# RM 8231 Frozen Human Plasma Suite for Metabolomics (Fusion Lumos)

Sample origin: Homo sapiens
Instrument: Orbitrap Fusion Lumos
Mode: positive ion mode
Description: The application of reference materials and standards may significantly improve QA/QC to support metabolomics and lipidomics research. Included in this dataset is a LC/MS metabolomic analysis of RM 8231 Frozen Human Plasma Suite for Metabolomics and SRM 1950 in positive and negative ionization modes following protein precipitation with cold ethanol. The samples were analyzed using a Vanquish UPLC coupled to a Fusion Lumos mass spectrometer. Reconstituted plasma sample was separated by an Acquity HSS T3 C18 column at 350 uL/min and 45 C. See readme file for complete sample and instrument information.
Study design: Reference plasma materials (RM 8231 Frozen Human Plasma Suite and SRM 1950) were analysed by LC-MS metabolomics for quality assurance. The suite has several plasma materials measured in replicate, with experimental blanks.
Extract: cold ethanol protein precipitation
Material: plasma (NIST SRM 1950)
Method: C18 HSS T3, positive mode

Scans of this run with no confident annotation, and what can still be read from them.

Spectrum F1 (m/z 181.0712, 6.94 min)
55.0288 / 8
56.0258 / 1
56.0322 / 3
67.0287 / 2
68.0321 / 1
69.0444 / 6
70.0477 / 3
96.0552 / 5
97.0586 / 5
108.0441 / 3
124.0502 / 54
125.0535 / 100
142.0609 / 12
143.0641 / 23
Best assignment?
C7H9N4O2+; most likely C7H8N4O2 as [M+H]+. No structure assigned. Some main peaks are unassigned, so the spectrum may be mixed.

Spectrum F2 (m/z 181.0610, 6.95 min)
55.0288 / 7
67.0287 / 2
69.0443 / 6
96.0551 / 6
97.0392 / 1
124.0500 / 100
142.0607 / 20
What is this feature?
Low-mass fragments fit 69.0443 C3H5N2+, 55.0288 C2H3N2+.

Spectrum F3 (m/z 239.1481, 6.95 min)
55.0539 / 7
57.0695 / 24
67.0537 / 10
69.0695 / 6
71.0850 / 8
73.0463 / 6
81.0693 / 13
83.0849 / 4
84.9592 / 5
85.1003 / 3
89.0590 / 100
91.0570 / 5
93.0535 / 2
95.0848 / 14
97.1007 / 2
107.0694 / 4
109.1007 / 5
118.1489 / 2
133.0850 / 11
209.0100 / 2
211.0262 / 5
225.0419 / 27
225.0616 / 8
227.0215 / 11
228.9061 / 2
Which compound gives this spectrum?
Tentatively pentaethylene glycol, OCCOCCOCCOCCOCCO (C10H22O6, [M+H]+). Class: Organooxygen compounds.
Chance of each structure for C10H22O6 [M+H]+: 0.54 pentaethylene glycol, OCCOCCOCCOCCOCCO; 0.46 none of these

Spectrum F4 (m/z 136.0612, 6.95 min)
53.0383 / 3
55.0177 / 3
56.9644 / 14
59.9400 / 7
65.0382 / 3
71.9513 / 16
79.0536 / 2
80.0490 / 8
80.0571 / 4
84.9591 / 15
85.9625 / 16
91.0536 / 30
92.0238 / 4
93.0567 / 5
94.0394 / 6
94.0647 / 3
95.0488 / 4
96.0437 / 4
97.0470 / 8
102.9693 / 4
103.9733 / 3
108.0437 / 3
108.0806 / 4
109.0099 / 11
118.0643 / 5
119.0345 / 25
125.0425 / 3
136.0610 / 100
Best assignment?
Mass differences fit NH3 to 119.0345. The ion is C5H6N5+.

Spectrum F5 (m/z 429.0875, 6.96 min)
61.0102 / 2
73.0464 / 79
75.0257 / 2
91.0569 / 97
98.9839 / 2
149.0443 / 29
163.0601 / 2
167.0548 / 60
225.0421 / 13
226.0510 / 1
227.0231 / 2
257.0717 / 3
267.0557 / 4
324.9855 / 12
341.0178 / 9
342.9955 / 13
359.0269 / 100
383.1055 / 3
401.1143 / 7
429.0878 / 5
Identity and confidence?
Likely siloxane background ion.

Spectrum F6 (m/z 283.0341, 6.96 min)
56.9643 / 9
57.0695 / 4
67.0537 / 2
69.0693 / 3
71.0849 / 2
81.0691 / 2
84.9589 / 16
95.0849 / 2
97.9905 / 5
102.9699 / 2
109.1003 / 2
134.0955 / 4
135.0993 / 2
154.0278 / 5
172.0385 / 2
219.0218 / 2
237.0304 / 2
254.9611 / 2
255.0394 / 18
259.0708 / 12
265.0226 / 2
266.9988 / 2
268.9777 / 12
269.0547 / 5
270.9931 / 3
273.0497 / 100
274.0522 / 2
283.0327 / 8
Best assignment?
Likely calcium adduct ion: CaC8H11N4O5+.

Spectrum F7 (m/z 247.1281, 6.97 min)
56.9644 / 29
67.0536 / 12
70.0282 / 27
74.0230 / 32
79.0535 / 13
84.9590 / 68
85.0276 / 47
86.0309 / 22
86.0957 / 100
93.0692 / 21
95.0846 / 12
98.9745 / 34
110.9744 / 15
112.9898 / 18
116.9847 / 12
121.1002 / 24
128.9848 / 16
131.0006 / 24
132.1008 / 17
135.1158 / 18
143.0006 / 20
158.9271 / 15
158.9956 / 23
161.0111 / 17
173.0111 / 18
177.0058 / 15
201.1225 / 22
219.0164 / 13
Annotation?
Mass differences fit CH2O2 to 201.1225. Fragment formulas: 201.1225 C9H17N2O3+, 121.1002 C9H13+, 86.0957 C5H12N+, 85.0276 C4H5O2+, 74.0230 C2H4NO2+, 70.0282 C3H4NO+. C10H19N2O5+; most likely C10H18N2O5 as [M+H]+. No structure assigned. Some main peaks are unassigned, so the spectrum may be mixed.

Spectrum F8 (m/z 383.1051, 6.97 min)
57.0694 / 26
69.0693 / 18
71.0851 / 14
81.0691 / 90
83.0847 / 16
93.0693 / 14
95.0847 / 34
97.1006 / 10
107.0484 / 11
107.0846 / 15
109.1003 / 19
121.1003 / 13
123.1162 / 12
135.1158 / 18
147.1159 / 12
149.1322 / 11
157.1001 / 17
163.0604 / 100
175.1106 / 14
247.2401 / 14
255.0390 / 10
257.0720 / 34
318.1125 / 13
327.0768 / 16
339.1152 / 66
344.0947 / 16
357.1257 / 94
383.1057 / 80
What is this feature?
Mass differences fit CO2 to 339.1152. Low-mass fragments fit 95.0847 C7H11+, 81.0691 C6H9+, 57.0694 C4H9+.

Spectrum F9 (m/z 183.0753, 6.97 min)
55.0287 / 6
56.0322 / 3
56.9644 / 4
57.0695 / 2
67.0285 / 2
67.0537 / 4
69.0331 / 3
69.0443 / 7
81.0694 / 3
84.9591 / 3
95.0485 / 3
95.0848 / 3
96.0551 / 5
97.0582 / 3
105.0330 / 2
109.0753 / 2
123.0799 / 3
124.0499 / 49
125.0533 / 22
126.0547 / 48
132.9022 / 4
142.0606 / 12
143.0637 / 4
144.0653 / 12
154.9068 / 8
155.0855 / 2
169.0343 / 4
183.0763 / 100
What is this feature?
Low-mass fragments fit 142.0606 C5H8N3O2+, 124.0499 C5H6N3O+, 69.0443 C3H5N2+.

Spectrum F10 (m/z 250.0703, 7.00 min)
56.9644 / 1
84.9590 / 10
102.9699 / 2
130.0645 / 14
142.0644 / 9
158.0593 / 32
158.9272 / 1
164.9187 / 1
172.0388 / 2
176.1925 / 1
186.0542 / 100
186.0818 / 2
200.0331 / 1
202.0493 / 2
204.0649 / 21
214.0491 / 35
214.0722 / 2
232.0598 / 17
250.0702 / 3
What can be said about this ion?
Mass differences fit H2O to 232.0598, 2 H2O to 214.0491, CH2O2 to 204.0649, CH2O2 + H2O to 186.0542. C12H12NO5+; most likely C12H11NO5 as [M+H]+. No structure assigned.

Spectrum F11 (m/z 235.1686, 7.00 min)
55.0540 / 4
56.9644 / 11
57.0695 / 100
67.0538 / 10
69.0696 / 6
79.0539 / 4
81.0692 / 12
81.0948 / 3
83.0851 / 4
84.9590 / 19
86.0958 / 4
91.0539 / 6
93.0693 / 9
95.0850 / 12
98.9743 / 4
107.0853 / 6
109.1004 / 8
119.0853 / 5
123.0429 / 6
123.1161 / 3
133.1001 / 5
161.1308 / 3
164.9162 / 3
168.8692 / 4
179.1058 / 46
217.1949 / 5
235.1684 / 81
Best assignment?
Mass differences fit C4H8 to 179.1058. [M+H]+ of C15H22O2; a weak lead is 3,5-Ditert-butyl-4-hydroxybenzaldehyde, CC(C)(C)c1cc(C=O)cc(C(C)(C)C)c1O or something close to it.
Chance of each structure for C15H22O2 [M+H]+: 0.18 3,5-Ditert-butyl-4-hydroxybenzaldehyde, CC(C)(C)c1cc(C=O)cc(C(C)(C)C)c1O; 0.12 3,5-Di-tert-butylsalicylaldehyde, CC(C)(C)c1cc(C=O)c(O)c(C(C)(C)C)c1; 0.70 none of these

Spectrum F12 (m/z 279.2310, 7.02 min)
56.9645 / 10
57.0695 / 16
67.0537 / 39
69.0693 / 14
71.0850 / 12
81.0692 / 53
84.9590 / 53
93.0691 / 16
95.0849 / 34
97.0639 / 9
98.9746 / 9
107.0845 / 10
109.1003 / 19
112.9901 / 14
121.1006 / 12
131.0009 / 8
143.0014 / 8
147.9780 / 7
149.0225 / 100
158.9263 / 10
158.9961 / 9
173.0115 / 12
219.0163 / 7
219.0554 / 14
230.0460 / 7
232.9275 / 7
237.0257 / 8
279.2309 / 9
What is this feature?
Fragments: 81.0692 C6H9+, 67.0537 C5H7+. Best ion formula, uncertain: C18H31O2+.

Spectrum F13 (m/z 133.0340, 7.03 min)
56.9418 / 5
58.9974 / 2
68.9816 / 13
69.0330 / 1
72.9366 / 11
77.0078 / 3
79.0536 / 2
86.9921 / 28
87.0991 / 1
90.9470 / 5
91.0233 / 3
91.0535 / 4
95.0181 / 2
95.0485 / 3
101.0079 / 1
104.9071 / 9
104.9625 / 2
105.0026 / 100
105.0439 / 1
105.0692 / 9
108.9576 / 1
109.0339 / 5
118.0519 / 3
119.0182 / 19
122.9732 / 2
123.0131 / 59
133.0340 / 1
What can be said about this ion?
Likely magnesium adduct ion: MgC3H9O4+.

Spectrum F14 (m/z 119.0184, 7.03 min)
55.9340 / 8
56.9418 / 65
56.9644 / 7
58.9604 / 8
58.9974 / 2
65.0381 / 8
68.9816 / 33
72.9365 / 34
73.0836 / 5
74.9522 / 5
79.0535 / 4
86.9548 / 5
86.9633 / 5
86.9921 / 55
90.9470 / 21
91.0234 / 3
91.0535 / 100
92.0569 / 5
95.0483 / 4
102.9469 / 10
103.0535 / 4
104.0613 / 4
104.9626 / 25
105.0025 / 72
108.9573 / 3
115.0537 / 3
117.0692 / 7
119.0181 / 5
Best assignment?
Likely inorganic or metal-containing ion.

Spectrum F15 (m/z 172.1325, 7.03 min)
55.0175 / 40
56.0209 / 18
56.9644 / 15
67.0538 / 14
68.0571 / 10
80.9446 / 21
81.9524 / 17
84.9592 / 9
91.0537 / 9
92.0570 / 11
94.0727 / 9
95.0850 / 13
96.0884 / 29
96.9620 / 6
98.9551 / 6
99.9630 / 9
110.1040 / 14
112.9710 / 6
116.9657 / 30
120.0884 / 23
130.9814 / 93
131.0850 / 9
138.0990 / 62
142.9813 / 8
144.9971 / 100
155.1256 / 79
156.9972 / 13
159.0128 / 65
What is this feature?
Peaks explained: 67.0538 C5H7+, 55.0175 C3H3O+. Best ion formula, uncertain: C9H18NO2+. Some main peaks are unassigned, so the spectrum may be mixed.

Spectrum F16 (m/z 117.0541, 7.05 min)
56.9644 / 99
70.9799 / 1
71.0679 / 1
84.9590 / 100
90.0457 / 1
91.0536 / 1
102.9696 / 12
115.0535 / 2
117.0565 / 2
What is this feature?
Best ion formula, uncertain: C5H9O3+. The call may need more than this one scan. Some main peaks are unassigned, so the spectrum may be mixed.

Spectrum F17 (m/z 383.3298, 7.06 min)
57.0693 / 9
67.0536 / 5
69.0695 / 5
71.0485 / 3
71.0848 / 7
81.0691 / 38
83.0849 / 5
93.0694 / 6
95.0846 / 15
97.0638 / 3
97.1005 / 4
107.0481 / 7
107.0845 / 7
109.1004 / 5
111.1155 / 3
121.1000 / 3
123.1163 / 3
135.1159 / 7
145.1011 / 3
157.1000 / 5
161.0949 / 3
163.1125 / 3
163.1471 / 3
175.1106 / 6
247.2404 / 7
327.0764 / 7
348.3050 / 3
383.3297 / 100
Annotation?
Assigned ions: 95.0846 C7H11+, 81.0691 C6H9+, 71.0848 C5H11+, 57.0693 C4H9+. [M+H]+ of C27H42O; a weak lead is 3,5-cholestadien-7-one, CC(C)CCCC(C)C1CCC2C3C(=O)C=C4C=CCCC4(C)C3CCC12C or something close to it. Class: Steroids and steroid derivatives.
Chance of each structure for C27H42O [M+H]+: 0.41 3,5-cholestadien-7-one, CC(C)CCCC(C)C1CCC2C3C(=O)C=C4C=CCCC4(C)C3CCC12C; 0.20 CC(C)CCCC(C)C1CCC2C3=CC=C4CC(=O)CCC4(C)C3CCC21C; 0.06 CC(C)CCCC(C)C1CCC2C3=CC(=O)C4CC=CCC4(C)C3CCC21C; 0.33 none of these

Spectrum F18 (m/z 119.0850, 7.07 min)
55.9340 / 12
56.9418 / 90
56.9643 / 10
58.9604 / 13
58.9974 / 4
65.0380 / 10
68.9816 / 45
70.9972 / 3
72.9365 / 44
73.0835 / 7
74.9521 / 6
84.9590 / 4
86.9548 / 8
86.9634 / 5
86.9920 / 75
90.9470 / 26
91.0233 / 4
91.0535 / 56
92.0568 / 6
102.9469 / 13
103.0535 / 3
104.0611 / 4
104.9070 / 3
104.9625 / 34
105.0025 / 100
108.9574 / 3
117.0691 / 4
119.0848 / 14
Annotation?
Mass differences fit C2H4 to 91.0535. Best ion formula, uncertain: C9H11+. Possibly formed in the source. Some main peaks are unassigned, so the spectrum may be mixed.

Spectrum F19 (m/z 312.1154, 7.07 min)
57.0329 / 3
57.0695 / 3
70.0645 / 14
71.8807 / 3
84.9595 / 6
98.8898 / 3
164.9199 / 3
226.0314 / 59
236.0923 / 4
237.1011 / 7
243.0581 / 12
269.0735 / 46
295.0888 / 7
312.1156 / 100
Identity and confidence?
Mass differences fit NH3 to 295.0888. Fragments: 295.0888 C17H15N2OS+, 237.1011 C15H13N2O+, 226.0314 C13H8NOS+, 70.0645 C4H8N+, 57.0695 C4H9+, 57.0329 C3H5O+. [M+H]+ of C17H17N3OS; a weak lead is 6-piperazin-1-ylbenzo[b][1,4]benzothiazepin-2-ol, Oc1ccc2c(c1)Sc1ccccc1C(N1CCNCC1)=N2 or something close to it. Class: Benzothiazepines.
Chance of each structure for C17H17N3OS [M+H]+: 0.45 6-piperazin-1-ylbenzo[b][1,4]benzothiazepin-2-ol, Oc1ccc2c(c1)Sc1ccccc1C(N1CCNCC1)=N2; 0.05 6-piperazin-1-ylbenzo[b][1,4]benzothiazepin-9-ol, Oc1ccc2c(c1)Sc1ccccc1N=C2N1CCNCC1; 0.50 none of these
